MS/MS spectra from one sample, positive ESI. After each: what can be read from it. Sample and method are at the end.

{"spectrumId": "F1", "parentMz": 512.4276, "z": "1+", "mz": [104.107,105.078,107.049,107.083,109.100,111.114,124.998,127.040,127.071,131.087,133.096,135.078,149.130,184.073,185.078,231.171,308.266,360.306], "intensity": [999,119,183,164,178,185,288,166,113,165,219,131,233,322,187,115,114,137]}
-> Small ions: 133.096 C5H13N2O2+, 109.100 C8H13+, 107.049 C7H7O+. RT = 10.0 min Collision energy 39.

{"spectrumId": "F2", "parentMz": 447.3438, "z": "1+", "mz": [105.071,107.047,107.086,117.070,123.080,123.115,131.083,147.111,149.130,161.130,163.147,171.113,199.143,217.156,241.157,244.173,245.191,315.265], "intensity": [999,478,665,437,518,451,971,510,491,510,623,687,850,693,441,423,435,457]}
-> Small ions: 163.147 C12H19+, 147.111 C6H15N2O2+. RT = 9.9 min Collision energy 33.

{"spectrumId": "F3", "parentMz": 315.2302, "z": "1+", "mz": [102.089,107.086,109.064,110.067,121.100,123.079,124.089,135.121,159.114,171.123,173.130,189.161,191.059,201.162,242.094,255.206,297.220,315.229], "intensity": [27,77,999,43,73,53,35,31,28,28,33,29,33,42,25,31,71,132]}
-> [M+H]+ of C21H30O2; a weak lead is progesterone, CC(=O)C1CCC2C3CCC4=CC(=O)CCC4(C)C3CCC12C or something close to it. Likely class: Steroids and steroid derivatives. This scan alone may not settle the call. RT = 10.1 min Collision energy 23.
Possible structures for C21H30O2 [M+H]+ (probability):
- 47% progesterone, CC(=O)C1CCC2C3CCC4=CC(=O)CCC4(C)C3CCC12C
- 14% CC(=O)C1CCC2C1CCC1(C)C2CCC2=CC(=O)CCC21C
- 9% C=C1CCC(O)CC1=CC=C1CCCC2(C)C(C(C)=O)CCC12
- 5% CC(C)C12CCC3C(CCC4=CC(=O)CCC43C)C1CCC2=O
- 3% CC(=O)C1CCC2C3CCC4=CCC(=O)CC4(C)C3CCC12C
- 22% other
Peaks:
- m/z 315.229 C21H31O2+ precursor
- m/z 201.162 C15H21+
- m/z 123.079 C8H11O+
- m/z 121.100 C9H13+
- m/z 109.064 C7H9O+

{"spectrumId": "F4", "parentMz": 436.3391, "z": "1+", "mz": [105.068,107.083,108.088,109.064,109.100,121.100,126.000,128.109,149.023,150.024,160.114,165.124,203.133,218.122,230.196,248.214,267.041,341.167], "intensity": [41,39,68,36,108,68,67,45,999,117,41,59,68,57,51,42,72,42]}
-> Tentative composition C26H46NO4+. Likely class: Benzene and substituted derivatives. RT = 10.0 min Collision energy 32.
Peaks:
- m/z 149.023 C8H5O3+
- m/z 121.100 C9H13+
- m/z 109.100 C8H13+

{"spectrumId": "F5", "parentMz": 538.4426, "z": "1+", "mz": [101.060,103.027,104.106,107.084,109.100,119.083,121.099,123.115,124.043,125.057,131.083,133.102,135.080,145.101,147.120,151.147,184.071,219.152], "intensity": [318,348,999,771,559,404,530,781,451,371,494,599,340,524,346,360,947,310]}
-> Small ions: 151.147 C11H19+, 135.080 C9H11O+, 109.100 C8H13+. RT = 10.0 min Collision energy 41.

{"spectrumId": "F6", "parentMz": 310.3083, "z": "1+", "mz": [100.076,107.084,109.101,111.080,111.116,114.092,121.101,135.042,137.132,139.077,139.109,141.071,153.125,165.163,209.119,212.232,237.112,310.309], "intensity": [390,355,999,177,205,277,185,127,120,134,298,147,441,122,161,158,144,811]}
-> Tentative composition C20H40NO+. This scan alone may not settle the call. RT = 9.9 min Collision energy 22.

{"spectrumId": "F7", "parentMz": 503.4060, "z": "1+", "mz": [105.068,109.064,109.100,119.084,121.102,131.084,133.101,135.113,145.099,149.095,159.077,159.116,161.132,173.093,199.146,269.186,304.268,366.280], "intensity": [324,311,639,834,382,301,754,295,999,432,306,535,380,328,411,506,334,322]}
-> Tentative composition C32H55O4+. This scan alone may not settle the call. RT = 10.1 min Collision energy 38.
Peaks:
- m/z 199.146 C15H19+
- m/z 161.132 C12H17+
- m/z 159.116 C12H15+
- m/z 149.095 C10H13O+
- m/z 145.099 C11H13+
- m/z 133.101 C10H13+
- m/z 131.084 C10H11+
- m/z 119.084 C9H11+
- m/z 109.100 C8H13+
- m/z 109.064 C7H9O+

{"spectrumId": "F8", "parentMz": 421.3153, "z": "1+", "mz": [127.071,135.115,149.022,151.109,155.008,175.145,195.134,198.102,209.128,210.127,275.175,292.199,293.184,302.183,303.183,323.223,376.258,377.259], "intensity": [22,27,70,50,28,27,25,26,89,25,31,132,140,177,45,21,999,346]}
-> Precursor loses C2H7N to 376.258. Small ions: 149.022 C8H5O3+. RT = 9.9 min Collision energy 31.

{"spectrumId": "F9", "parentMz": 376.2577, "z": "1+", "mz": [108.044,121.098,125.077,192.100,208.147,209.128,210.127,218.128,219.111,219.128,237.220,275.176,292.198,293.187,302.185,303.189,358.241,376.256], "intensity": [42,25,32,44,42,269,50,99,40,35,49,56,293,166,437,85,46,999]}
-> C21H34N3O3+; most likely C21H33N3O3 as [M+H]+. No structure assigned. RT = 10.1 min Collision energy 28.

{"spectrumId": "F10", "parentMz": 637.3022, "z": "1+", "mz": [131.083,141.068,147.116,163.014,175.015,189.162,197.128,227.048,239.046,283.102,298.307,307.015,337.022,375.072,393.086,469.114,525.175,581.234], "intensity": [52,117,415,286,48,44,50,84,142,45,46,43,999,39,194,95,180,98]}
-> Tentative composition C33H51O8P2+. RT = 10.0 min Collision energy 49.
Possible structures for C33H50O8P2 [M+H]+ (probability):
- 26% CC(C)(C)c1ccc(OP2(=O)OCC3(CO2)COP(=O)(Oc2ccc(C(C)(C)C)cc2C(C)(C)C)OC3)c(C(C)(C)C)c1
- 7% CC(C)(C)c1cccc(C(C)(C)C)c1OP1(=O)OCC2(CO1)COP(=O)(Oc1c(C(C)(C)C)cccc1C(C)(C)C)OC2 (in silico)
- 67% other
Peaks:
- m/z 525.175 C25H35O8P2+
- m/z 469.114 C21H27O8P2+
- m/z 337.022 C11H15O8P2+
- m/z 239.046 C11H12O4P+
- m/z 197.128 C8H22O3P+
- m/z 189.162 C14H21+
- m/z 175.015 C6H8O4P+
- m/z 163.014 C5H8O4P+
- m/z 147.116 C11H15+

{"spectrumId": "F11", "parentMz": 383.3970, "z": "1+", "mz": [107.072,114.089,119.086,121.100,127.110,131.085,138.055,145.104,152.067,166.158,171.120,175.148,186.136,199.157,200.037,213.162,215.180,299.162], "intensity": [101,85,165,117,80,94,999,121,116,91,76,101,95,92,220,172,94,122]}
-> Small ions: 131.085 C10H11+, 121.100 C9H13+. RT = 10.1 min Collision energy 28.

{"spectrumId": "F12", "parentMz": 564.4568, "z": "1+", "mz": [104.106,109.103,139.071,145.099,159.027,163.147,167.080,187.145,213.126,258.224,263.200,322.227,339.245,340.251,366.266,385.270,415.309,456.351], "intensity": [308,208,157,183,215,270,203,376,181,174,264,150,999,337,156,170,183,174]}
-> Small ions: 167.080 C8H11N2O2+, 163.147 C12H19+, 159.027 C6H7O5+, 104.106 C5H14NO+. Possible markers: 104.106 (choline). RT = 10.0 min Collision energy 43.

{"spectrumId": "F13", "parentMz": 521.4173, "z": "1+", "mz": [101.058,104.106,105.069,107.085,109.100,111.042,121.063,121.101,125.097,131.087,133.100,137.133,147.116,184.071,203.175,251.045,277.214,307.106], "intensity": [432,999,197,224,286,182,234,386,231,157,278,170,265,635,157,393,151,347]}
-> Small ions: 147.116 C11H15+, 133.100 C10H13+, 109.100 C8H13+, 107.085 C8H11+, 105.069 C8H9+, 104.106 C5H14NO+. Possible markers: 104.106 (choline). RT = 10.1 min Collision energy 39.

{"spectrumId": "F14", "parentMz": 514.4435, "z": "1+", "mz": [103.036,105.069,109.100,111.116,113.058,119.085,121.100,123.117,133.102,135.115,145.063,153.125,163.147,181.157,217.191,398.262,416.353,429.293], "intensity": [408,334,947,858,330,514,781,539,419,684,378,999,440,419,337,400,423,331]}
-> Tentative composition C30H60NO5+. The call may need more than this one scan. RT = 10.0 min Collision energy 39.

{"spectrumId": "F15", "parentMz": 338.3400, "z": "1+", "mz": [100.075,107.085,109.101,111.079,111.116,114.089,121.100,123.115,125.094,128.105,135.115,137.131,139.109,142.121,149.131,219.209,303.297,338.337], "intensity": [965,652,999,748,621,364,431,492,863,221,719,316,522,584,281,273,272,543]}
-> Composition C22H44NO+; not identified further. Likely class: Fatty Acyls. This scan alone may not settle the call. RT = 10.0 min Collision energy 24.6.
Peaks:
- m/z 338.337 C22H44NO+ precursor
- m/z 149.131 C11H17+
- m/z 142.121 C8H16NO+
- m/z 137.131 C10H17+
- m/z 135.115 C10H15+
- m/z 123.115 C9H15+
- m/z 121.100 C9H13+
- m/z 111.116 C8H15+
- m/z 111.079 C7H11O+
- m/z 107.085 C8H11+
- m/z 100.075 C5H10NO+

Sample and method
Species: Homo sapiens
Instrument: Agilent 6550 QTOF
Run details: material: follicular fluid; method: RPLC positive mode; fertility status: Control; sample source: Follicular fluid
Study: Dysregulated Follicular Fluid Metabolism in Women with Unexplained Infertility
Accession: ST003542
